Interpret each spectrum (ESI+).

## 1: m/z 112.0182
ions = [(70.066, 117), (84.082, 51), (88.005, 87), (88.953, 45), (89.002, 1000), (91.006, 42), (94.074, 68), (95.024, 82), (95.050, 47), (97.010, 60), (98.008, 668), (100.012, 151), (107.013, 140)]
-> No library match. Formula: undetermined. Retention 12.7 min.

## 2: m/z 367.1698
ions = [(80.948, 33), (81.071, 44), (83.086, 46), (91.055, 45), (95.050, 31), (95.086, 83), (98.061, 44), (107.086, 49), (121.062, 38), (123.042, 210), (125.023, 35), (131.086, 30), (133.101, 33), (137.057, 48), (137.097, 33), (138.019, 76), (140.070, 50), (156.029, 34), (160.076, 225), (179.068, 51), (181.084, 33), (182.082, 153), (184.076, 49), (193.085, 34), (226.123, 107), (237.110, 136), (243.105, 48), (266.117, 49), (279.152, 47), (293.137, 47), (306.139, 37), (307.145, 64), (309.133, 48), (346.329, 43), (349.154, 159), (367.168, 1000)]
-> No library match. Formula: undetermined. Low-mass fragments fit 156.029 C6H6NO4+, 133.101 C10H13+, 131.086 C10H11+, 107.086 C8H11+, 98.061 C5H8NO+, 95.086 C7H11+, 95.050 C6H7O+, 91.055 C7H7+, 83.086 C6H11+. Retention 12.8 min.

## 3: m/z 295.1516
ions = [(77.070, 33), (79.055, 42, "C6H7+"), (81.071, 85, "C6H9+"), (90.977, 63), (93.070, 48, "C7H9+"), (95.049, 52, "C6H7O+"), (95.086, 127, "C7H11+"), (96.030, 31), (96.996, 73), (97.066, 44, "C6H9O+"), (99.081, 39, "C6H11O+"), (107.086, 37, "C8H11+"), (109.102, 44, "C8H13+"), (121.101, 51, "C9H13+"), (123.042, 283, "C5H8NaO2+"), (123.081, 68, "C8H11O+"), (123.118, 32, "C9H15+"), (133.101, 36, "C10H13+"), (137.058, 69, "C6H10NaO2+"), (151.112, 40, "C10H15O+"), (167.044, 158), (177.089, 70, "C9H14NaO2+"), (179.068, 218, "C8H12NaO3+"), (181.084, 98, "C8H14NaO3+"), (195.099, 121, "C9H16NaO3+"), (207.098, 55), (235.130, 77), (237.110, 586, "C11H18NaO4+ (loss of C3H6O)"), (250.163, 52), (254.044, 147), (277.215, 87), (295.151, 1000, "C14H24NaO5+ precursor")]
-> C14H24NaO5+; most likely C14H24O5 as [M+Na]+. No structure assigned. (p = 0.73). Retention 12.8 min.

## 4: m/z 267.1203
ions = [(80.949, 94), (81.070, 84, "C6H9+"), (82.945, 79), (83.086, 57, "C6H11+"), (91.055, 102, "C7H7+"), (93.071, 59, "C7H9+"), (95.086, 146, "C7H11+"), (97.102, 58, "C7H13+"), (98.984, 54), (109.102, 104, "C8H13+"), (113.060, 43, "C6H9O2+"), (119.980, 36), (123.042, 85, "C5H8NaO2+"), (123.081, 89, "C8H11O+"), (123.117, 55, "C9H15+"), (169.047, 99, "C6H10NaO4+ (loss of C6H10O)"), (169.086, 38, "C9H13O3+ (loss of C3H7NaO2)"), (177.055, 53), (179.069, 48, "C8H12NaO3+ (loss of C4H8O2)"), (179.105, 100, "C9H16NaO2+ (loss of C3H4O3)"), (209.079, 294, "C9H14NaO4+ (loss of C3H6O)"), (209.118, 45, "C12H17O3+ (loss of H3NaO2)"), (249.112, 55), (267.120, 1000, "C12H20NaO5+ precursor")]
-> Best ion formula, uncertain: C12H20NaO5+. The call may need more than this one scan. (p = 0.64). Retention 12.8 min.

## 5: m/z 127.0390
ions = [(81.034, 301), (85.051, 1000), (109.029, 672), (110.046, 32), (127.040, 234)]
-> The ion is C6H7O3+. Retention 12.8 min.

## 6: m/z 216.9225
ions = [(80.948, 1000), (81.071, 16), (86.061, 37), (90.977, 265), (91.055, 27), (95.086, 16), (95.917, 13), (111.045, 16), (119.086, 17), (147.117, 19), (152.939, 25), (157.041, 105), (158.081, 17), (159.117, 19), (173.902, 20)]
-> Probably not a sample metabolite as such: salt cluster ion, C2O2ClF3Na3+. (p = 0.97). Retention 12.9 min.

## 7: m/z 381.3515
ions = [(80.948, 115), (81.070, 343, "C6H9+"), (83.086, 203, "C6H11+"), (93.070, 225, "C7H9+"), (95.086, 238, "C7H11+"), (105.070, 131, "C8H9+"), (107.086, 230, "C8H11+"), (109.102, 300, "C8H13+"), (111.117, 101, "C8H15+"), (112.076, 169), (119.086, 129, "C9H11+"), (121.102, 178, "C9H13+"), (123.041, 102), (123.117, 102, "C9H15+"), (126.092, 139), (133.101, 195, "C10H13+"), (135.117, 127, "C10H15+"), (145.101, 167, "C11H13+"), (147.117, 214, "C11H15+"), (149.133, 193, "C11H17+"), (159.117, 259, "C12H15+"), (161.132, 260, "C12H17+"), (173.132, 205, "C13H17+"), (187.148, 140, "C14H19+"), (195.099, 97), (201.164, 179, "C15H21+"), (203.179, 119, "C15H23+"), (209.078, 168), (213.164, 95, "C16H21+"), (234.113, 145), (255.210, 113), (291.171, 181), (311.275, 104, "C23H35+ (loss of C5H10)"), (336.228, 240), (340.356, 257), (381.351, 1000, "C28H45+ precursor")]
-> The ion is C28H45+. (p = 0.99). Retention 12.9 min.
Candidates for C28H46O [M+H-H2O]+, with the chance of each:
- 12% 24-Methylenecholesterol, C=C(CCC(C)C1CCC2C3CC=C4CC(O)CCC4(C)C3CCC12C)C(C)C
- 88% other

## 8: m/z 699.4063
ions = [(72.919, 39), (82.074, 38), (175.112, 43, "C12H15O+"), (233.113, 50), (371.218, 63), (393.401, 46), (413.266, 65, "C24H38NaO4+"), (423.253, 64, "C25H36NaO4+"), (467.238, 89), (485.250, 181), (517.275, 140), (535.341, 78, "C32H48NaO5+"), (553.353, 55), (597.336, 86), (649.364, 187), (667.381, 1000, "C37H56NaO9+ (loss of CH4O)"), (699.407, 270, "C38H60NaO10+ precursor")]
-> C38H60NaO10+; most likely C38H60O10 as [M+Na]+. No structure assigned. (p = 0.80). Retention 12.9 min.

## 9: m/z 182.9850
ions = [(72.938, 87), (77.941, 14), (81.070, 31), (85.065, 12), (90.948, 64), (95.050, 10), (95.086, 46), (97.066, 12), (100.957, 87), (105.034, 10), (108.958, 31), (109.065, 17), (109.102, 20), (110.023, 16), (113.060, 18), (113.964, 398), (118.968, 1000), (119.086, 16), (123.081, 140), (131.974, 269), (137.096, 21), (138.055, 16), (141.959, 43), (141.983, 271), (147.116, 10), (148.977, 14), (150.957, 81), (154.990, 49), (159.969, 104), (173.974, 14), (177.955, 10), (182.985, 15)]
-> Likely inorganic or metal-containing ion. (p = 0.80). Retention 12.9 min.

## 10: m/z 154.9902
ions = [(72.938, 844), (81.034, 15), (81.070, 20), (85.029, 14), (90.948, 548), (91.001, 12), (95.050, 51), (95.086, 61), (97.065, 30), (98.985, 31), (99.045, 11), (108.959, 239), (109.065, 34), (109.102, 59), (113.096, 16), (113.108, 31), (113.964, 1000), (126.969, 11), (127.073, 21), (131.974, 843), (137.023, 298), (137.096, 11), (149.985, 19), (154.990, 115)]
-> Likely inorganic or metal-containing ion. (p = 0.80). Retention 13.0 min.

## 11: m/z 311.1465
ions = [(71.086, 41, "C5H11+"), (81.071, 177, "C6H9+"), (83.086, 98, "C6H11+"), (84.090, 39), (85.102, 49, "C6H13+"), (93.071, 56, "C7H9+"), (95.086, 103, "C7H11+"), (97.066, 69, "C6H9O+"), (97.102, 48, "C7H13+"), (100.076, 59), (105.070, 53, "C8H9+"), (107.086, 79, "C8H11+"), (109.065, 55, "C7H9O+"), (109.102, 108, "C8H13+"), (111.081, 126, "C7H11O+"), (111.996, 49), (121.101, 82, "C9H13+"), (123.042, 357, "C5H8NaO2+"), (123.081, 84, "C8H11O+"), (123.118, 51, "C9H15+"), (137.058, 143, "C6H10NaO2+"), (144.919, 64), (149.132, 52, "C11H17+"), (156.912, 46), (179.069, 80, "C8H12NaO3+"), (181.085, 176, "C8H14NaO3+"), (193.083, 72, "C9H14NaO3+"), (195.101, 68), (223.095, 64, "C10H16NaO4+ (loss of C4H8O2)"), (237.110, 463, "C11H18NaO4+ (loss of C3H6O2)"), (251.129, 53, "C14H19O4+ (loss of H5NaO2)"), (253.106, 87, "C11H18NaO5+ (loss of C3H6O)"), (253.143, 77), (258.126, 48), (276.277, 70), (311.147, 1000, "C14H24NaO6+ precursor")]
-> Best ion formula, uncertain: C14H24NaO6+. The call may need more than this one scan. (p = 0.76). Retention 13.0 min.

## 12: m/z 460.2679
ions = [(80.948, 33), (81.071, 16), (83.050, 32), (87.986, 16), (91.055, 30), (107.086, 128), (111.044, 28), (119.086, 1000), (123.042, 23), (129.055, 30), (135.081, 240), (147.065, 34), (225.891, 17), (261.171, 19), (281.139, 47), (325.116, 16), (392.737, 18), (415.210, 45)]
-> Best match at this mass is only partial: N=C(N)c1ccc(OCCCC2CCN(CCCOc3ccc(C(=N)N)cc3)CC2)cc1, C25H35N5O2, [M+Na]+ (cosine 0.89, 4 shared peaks). Tentative formulas, best first: C26H38NO6+ 0.18. Low-mass fragments fit 135.081 C9H11O+, 119.086 C9H11+, 107.086 C8H11+. Retention 13.0 min.

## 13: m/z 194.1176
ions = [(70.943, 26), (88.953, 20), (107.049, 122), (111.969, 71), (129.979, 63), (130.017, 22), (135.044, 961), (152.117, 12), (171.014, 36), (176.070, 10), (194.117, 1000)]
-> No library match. Tentative formulas, best first: C11H16NO2+ 0.54. If right, neutral C11H15NO2, [M+H]+. If C11H16NO2+: main product ions: 135.044 C8H7O2+, 107.049 C7H7O+. Mass differences fit C3H9N to 135.044. Retention 13.1 min.

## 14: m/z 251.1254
ions = [(81.070, 54, "C6H9+"), (83.086, 27, "C6H11+"), (91.055, 23), (93.070, 33, "C7H9+"), (95.086, 63, "C7H11+"), (97.101, 28, "C7H13+"), (105.070, 28, "C8H9+"), (109.102, 43, "C8H13+"), (121.102, 34, "C9H13+"), (123.080, 67, "C8H11O+"), (131.008, 150), (135.116, 28, "C10H15+"), (171.117, 23), (193.084, 565, "C9H14NaO3+ (loss of C3H6O)"), (233.115, 30, "C12H18NaO3+ (loss of H2O)"), (251.125, 1000, "C12H20NaO4+ precursor")]
-> C12H20NaO4+; most likely C12H20O4 as [M+Na]+. No structure assigned. (p = 0.86). Retention 13.1 min.

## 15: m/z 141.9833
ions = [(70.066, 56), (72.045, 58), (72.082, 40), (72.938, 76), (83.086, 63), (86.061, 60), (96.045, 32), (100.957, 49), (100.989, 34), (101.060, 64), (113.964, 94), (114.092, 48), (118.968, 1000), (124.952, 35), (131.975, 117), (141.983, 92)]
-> Probably not a sample metabolite as such: chromium adduct ion, CrC2H6N2O2+. (p = 0.60). Retention 13.1 min.

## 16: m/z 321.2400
ions = [(75.940, 34), (81.070, 48, "C6H9+"), (83.086, 37, "C6H11+"), (95.086, 71, "C7H11+"), (97.102, 47, "C7H13+"), (109.101, 60, "C8H13+"), (121.101, 53, "C9H13+"), (140.013, 32), (245.009, 37), (291.231, 31, "C17H32NaO2+ (loss of CH2O)"), (321.240, 1000, "C18H34NaO3+ precursor")]
-> C18H34NaO3+; most likely C18H34O3 as [M+Na]+. No structure assigned. (p = 0.70). Retention 13.1 min.
Candidates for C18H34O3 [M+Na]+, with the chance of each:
- 37% FA 18:1+1O, CCCCCCCCC1OC1CCCCCCCC(=O)O
- 6% 12-Oxooctadecanoic acid, CCCCCCC(=O)CCCCCCCCCCC(=O)O
- 3% methyl 2-tetradecyloxirane-2-carboxylate, CCCCCCCCCCCCCCC1(C(=O)OC)CO1
- 54% other

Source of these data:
This injection: method: UHPLC Q Exactive Orbitrap; run type: blank
Title: Ocean Sediments
